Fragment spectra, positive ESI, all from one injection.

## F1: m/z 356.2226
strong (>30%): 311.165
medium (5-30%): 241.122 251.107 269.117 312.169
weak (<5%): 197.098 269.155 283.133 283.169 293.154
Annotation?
Neutral losses: C2H7N to 311.165. Candidate ion formulas, none certain: C22H30NO3+, score 0.69. If right, neutral C22H29NO3, [M+H]+. Under C22H30NO3+: main product ions: 311.165 C20H23O3+, 269.117 C17H17O3+, 241.122 C16H17O2+. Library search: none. Retention time: 6.5 min.

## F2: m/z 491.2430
strong (>30%): 311.165 [C20H23O3+]
medium (5-30%): 97.065 [C6H9O+] 165.091 [C10H13O2+] 271.169 [C18H23O2+] 463.247 464.252 491.243 [precursor]
weak (<5%): 89.060 99.044 123.081 133.087 137.096 241.122 269.118 284.127 351.164 379.152 407.185 420.195 421.198 422.201 450.201
Which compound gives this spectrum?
Best ion formula, uncertain: C30H35O6+. This scan alone may not settle the call. Estimated probability 0.72. Retention time: 6.6 min.
Ranked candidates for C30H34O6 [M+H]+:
  di-O-allylmangostin, C=CCOc1cc2oc3cc(OCC=C)c(OC)c(CC=C(C)C)c3c(=O)c2c(O)c1CC=C(C)C, p=0.29
  none of these, p=0.71

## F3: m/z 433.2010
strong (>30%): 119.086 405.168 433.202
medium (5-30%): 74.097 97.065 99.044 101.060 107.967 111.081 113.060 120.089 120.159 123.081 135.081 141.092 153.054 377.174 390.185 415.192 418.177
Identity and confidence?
Neutral losses: H2O to 415.192. Candidate ion formulas, none certain: C19H33N2O7S+, score 0.70. If right, neutral C19H32N2O7S, [M+H]+. Under C19H33N2O7S+: fragment formulas: 415.192 C19H31N2O6S+, 405.168 C17H29N2O7S+, 377.174 C16H29N2O6S+, 153.054 C8H9O3+, 141.092 C8H13O2+, 135.081 C9H11O+, 119.086 C9H11+, 113.060 C6H9O2+, 111.081 C7H11O+, 101.060 C5H9O2+, 99.044 C5H7O2+, 97.065 C6H9O+, 74.097 C4H12N+. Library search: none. Retention time: 6.7 min.

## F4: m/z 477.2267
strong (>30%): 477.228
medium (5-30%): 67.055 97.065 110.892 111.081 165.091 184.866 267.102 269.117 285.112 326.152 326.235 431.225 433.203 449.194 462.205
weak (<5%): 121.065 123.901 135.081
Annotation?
Fragments with one fitting formula: 135.081 C9H11O+, 121.065 C8H9O+, 111.081 C7H11O+, 97.065 C6H9O+, 67.055 C5H7+. No confident formula. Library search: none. Retention time: 6.7 min.

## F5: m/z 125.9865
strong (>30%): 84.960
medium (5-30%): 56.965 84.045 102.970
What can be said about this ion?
Probably not a sample metabolite as such: calcium adduct ion, CaC3H4NO2+. Estimated probability 0.65. Retention time: 6.5 min.

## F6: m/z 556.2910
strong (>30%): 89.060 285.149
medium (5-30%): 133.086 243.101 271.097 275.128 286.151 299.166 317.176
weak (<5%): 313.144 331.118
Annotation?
Candidate ion formulas, none certain: C31H42NO8+, score 0.77. Under C31H42NO8+: main product ions: 331.118 C18H19O6+, 317.176 C19H25O4+, 299.166 C19H23O3+, 285.149 C18H21O3+, 275.128 C16H19O4+, 271.097 C16H15O4+, 243.101 C15H15O3+. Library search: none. Retention time: 6.4 min.

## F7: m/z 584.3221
strong (>30%): 285.149 [C18H21O3+] 286.152
medium (5-30%): 243.102 [C15H15O3+] 271.097 [C16H15O4+] 275.128 [C16H19O4+] 317.175 [C19H25O4+]
weak (<5%): 257.154 272.101 331.118
What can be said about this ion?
Best ion formula, uncertain: C33H46NO8+. Estimated probability 0.51. Retention time: 6.4 min.

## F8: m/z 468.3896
strong (>30%): 89.060 133.086
medium (5-30%): 57.070 [C4H9+] 71.086 [C5H11+] 85.101 [C6H13+] 177.113
weak (<5%): 73.065 [C4H9O+]
Identity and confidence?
[M+NH4]+ of C24H50O7; a weak lead is Hexaethylene glycol monododecyl ether, CCCCCCCCCCCCOCCOCCOCCOCCOCCOCCO or something close to it. Likely class: Organooxygen compounds. Estimated probability 0.56. Retention time: 6.5 min.
Ranked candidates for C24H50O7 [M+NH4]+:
  Hexaethylene glycol monododecyl ether, CCCCCCCCCCCCOCCOCCOCCOCCOCCOCCO, p=0.56
  none of these, p=0.44

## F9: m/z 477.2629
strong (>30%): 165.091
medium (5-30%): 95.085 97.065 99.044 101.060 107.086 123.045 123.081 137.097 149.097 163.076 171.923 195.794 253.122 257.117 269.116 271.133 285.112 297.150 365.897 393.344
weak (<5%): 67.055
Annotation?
Fragments with one fitting formula: 149.097 C10H13O+, 137.097 C9H13O+, 123.045 C7H7O2+, 107.086 C8H11+, 101.060 C5H9O2+, 99.044 C5H7O2+, 97.065 C6H9O+, 95.085 C7H11+. No confident formula. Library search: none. Retention time: 6.5 min.

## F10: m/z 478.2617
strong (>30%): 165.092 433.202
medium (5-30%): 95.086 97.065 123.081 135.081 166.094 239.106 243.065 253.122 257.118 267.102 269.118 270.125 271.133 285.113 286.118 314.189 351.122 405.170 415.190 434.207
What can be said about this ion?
Fragments with one fitting formula: 165.092 C10H13O2+, 135.081 C9H11O+, 97.065 C6H9O+, 95.086 C7H11+. No confident formula. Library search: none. Retention time: 6.7 min.

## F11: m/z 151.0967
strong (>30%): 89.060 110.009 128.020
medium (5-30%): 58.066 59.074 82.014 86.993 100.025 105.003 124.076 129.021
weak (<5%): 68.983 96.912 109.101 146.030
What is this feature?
Composition C6H15O4+; not identified further. May be an in-source fragment. Some main peaks are unassigned, so the spectrum may be mixed. Retention time: 6.4 min.

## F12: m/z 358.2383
strong (>30%): 149.096 [C10H13O+] 215.071 [C13H11O3+] 327.160
medium (5-30%): 57.071 [C4H9+] 73.065 [C4H9O+] 121.065 [C8H9O+] 135.081 [C9H11O+] 137.096 [C9H13O+] 147.081 [C10H11O+] 159.081 [C11H11O+] 163.075 [C10H11O2+] 165.091 [C10H13O2+] 177.091 [C11H13O2+] 197.060 211.076 239.107 253.123 271.133 [C17H19O3+ loss of C5H13N] 282.160 299.128 313.180 [C20H25O3+ loss of C2H7N] 328.164
What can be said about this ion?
Best ion formula, uncertain: C22H32NO3+. Estimated probability 0.68. Retention time: 6.7 min.

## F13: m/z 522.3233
strong (>30%): 121.065 [C8H9O+] 135.081 [C9H11O+] 149.097 [C10H13O+] 185.097 [C13H13O+] 269.117 [C17H17O3+]
medium (5-30%): 105.070 [C8H9+] 157.101 [C12H13+] 159.080 [C11H11O+] 177.091 [C11H13O2+] 203.107 [C13H15O2+] 241.122 [C16H17O2+] 251.107 [C17H15O2+] 259.133 [C16H19O3+] 285.113 [C17H17O4+] 315.098 327.160 [C20H23O4+] 328.167 [C20H24O4+•] 333.111 351.124 [C21H19O5+] 357.148 375.161 417.205
What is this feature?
Best ion formula, uncertain: C32H44NO5+. Estimated probability 0.75. Retention time: 6.6 min.

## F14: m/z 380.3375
strong (>30%): 89.060 133.086 195.123 [C8H19O5+]
medium (5-30%): 90.063 107.071 [C4H11O3+] 134.090 151.097 [C6H15O4+] 177.112 196.127
What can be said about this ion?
[M+NH4]+ of C20H42O5; a weak lead is 3,6,9,12-Tetraoxatetracosan-1-ol, CCCCCCCCCCCCOCCOCCOCCOCCO or something close to it. Likely class: Organooxygen compounds. Estimated probability 0.69. Retention time: 6.4 min.
Ranked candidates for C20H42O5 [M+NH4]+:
  3,6,9,12-Tetraoxatetracosan-1-ol, CCCCCCCCCCCCOCCOCCOCCOCCO, p=0.69
  2-[2-[2-(2-dodecan-2-yloxyethoxy)ethoxy]ethoxy]ethanol, CCCCCCCCCCC(C)OCCOCCOCCOCCO, p=0.09
  2-[2-[2-(2-dodecan-3-yloxyethoxy)ethoxy]ethoxy]ethanol, CCCCCCCCCC(CC)OCCOCCOCCOCCO, p=0.06
  none of these, p=0.16

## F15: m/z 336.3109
strong (>30%): 89.060 151.097 [C6H15O4+]
medium (5-30%): 57.070 [C4H9+] 59.050 [C3H7O+] 71.086 [C5H11+] 85.101 [C6H13+] 97.065 [C6H9O+] 101.060 [C5H9O2+] 115.076 [C6H11O2+] 123.081 133.086
weak (<5%): 73.065 95.086 [C7H11+] 99.044 107.070
What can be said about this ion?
Likely Triethylene Glycol Monododecyl Ether, CCCCCCCCCCCCOCCOCCOCCO or a close isomer (C18H38O4, [M+NH4]+). Likely class: Organooxygen compounds. Estimated probability 0.76. Retention time: 6.5 min.
Ranked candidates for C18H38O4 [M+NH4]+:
  Triethylene Glycol Monododecyl Ether, CCCCCCCCCCCCOCCOCCOCCO, p=0.76
  2-[2-[2-(10-methylundecoxy)ethoxy]ethoxy]ethanol, CC(C)CCCCCCCCCOCCOCCOCCO, p=0.03
  none of these, p=0.21

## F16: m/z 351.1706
strong (>30%): 323.176 [C20H23N2O2+ loss of CO] 351.171 [precursor]
medium (5-30%): 57.070 [C4H9+] 71.086 [C5H11+] 85.101 [C6H13+] 89.060 97.065 [C6H9O+] 151.097 308.152 [C19H20N2O2+•]
weak (<5%): 57.034 [C3H5O+] 59.050 [C3H7O+] 71.050 [C4H7O+] 95.086 [C7H11+] 99.044 [C5H7O2+] 111.081 [C7H11O+] 123.044 [C7H7O2+] 123.081 128.976 131.070 [C6H11O3+] 133.087 215.910 248.193
Identity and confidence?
Best ion formula, uncertain: C21H23N2O3+. Estimated probability 0.66. Retention time: 6.6 min.

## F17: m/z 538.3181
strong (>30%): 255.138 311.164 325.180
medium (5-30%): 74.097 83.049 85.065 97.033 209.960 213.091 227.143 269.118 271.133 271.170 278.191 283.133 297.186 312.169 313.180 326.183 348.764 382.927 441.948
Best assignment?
Fragments with one fitting formula: 85.065 C5H9O+, 83.049 C5H7O+, 74.097 C4H12N+. No confident formula. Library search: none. Retention time: 6.6 min.

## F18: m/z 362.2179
strong (>30%): 107.967
medium (5-30%): 69.070 [C5H9+] 74.097 85.065 [C5H9O+] 89.060 [C4H9O2+] 95.086 [C7H11+] 97.065 [C6H9O+] 99.044 [C5H7O2+] 101.060 [C5H9O2+] 105.033 [C7H5O+] 106.876 109.065 [C7H9O+] 113.060 [C6H9O2+] 119.086 [C9H11+] 123.081 137.096 [C9H13O+] 152.814 163.075 [C10H11O2+] 164.079 169.086 [C9H13O3+]
What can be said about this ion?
Best ion formula, uncertain: C17H32NO7+. Estimated probability 0.59. Retention time: 6.5 min.

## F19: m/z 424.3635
strong (>30%): 89.060 133.086
medium (5-30%): 90.063 134.090 151.097 [C6H15O4+] 177.113 239.149 [C10H23O6+]
weak (<5%): 195.123 [C8H19O5+] 240.152
Annotation?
Likely Laureth-5, CCCCCCCCCCCCOCCOCCOCCOCCOCCO or a close isomer (C22H46O6, [M+NH4]+). Likely class: Organooxygen compounds. Estimated probability 0.78. Retention time: 6.4 min.
Ranked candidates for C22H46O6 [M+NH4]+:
  Laureth-5, CCCCCCCCCCCCOCCOCCOCCOCCOCCO, p=0.49
  CCCCCCCCCCC(C)OCCOCCOCCOCCOCCO, p=0.17
  CCCCCCCCCC(CC)OCCOCCOCCOCCOCCO, p=0.09
  CCCCCCCC(CCCC)OCCOCCOCCOCCOCCO, p=0.04
  none of these, p=0.21

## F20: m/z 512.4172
strong (>30%): 89.060 [C4H9O2+] 133.086 [C6H13O3+]
medium (5-30%): 57.070 [C4H9+] 71.086 [C5H11+] 85.101 [C6H13+] 177.112 [C8H17O4+]
weak (<5%): 73.065 87.044 [C4H7O2+] 111.117
Which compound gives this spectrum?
[M+NH4]+ of C26H54O8; a weak lead is Dodecylheptaglycol, CCCCCCCCCCCCOCCOCCOCCOCCOCCOCCOCCO or something close to it. Likely class: Organooxygen compounds. Estimated probability 0.53. Retention time: 6.5 min.
Ranked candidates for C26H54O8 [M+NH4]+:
  Dodecylheptaglycol, CCCCCCCCCCCCOCCOCCOCCOCCOCCOCCOCCO, p=0.53
  none of these, p=0.47

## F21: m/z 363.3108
strong (>30%): 89.060 107.967 133.086
medium (5-30%): 97.065 [C6H9O+] 99.044 [C5H7O2+] 101.060 [C5H9O2+] 115.076 [C6H11O2+] 151.096 [C6H15O4+] 195.123 [C8H19O5+]
weak (<5%): 53.084 74.097 106.049 107.071 [C4H11O3+] 113.060 320.189
Annotation?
[M+H]+ of C20H42O5; a weak lead is 3,6,9,12-Tetraoxatetracosan-1-ol, CCCCCCCCCCCCOCCOCCOCCOCCO or something close to it. Likely class: Organooxygen compounds. Estimated probability 0.60. Retention time: 6.4 min.
Ranked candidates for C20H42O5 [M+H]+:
  3,6,9,12-Tetraoxatetracosan-1-ol, CCCCCCCCCCCCOCCOCCOCCOCCO, p=0.60
  none of these, p=0.40

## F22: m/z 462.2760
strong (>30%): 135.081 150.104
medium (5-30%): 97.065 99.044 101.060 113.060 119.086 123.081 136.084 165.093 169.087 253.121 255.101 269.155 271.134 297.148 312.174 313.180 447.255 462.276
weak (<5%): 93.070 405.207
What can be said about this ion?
Candidate ion formulas, none certain: C28H36N3O3+, score 0.68. If right, neutral C28H35N3O3, [M+H]+. Under C28H36N3O3+: fragment formulas: 313.180 C20H25O3+, 297.148 C19H21O3+, 271.134 C17H19O3+, 269.155 C18H21O2+, 255.101 C16H15O3+, 169.087 C9H13O3+, 135.081 C9H11O+, 119.086 C9H11+, 113.060 C6H9O2+, 101.060 C5H9O2+, 99.044 C5H7O2+, 97.065 C6H9O+, 93.070 C7H9+. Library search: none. Retention time: 6.6 min.

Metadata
Organism: Homo sapiens
MS platform: Q Exactive
Run details: material: tooth crown (enamel and dentin); method: C18 LC-MS/MS positive mode DDA, Q Exactive; treatment: peroxymonosulfate bleaching
Project: phase 3 300 human teeth samples
Repository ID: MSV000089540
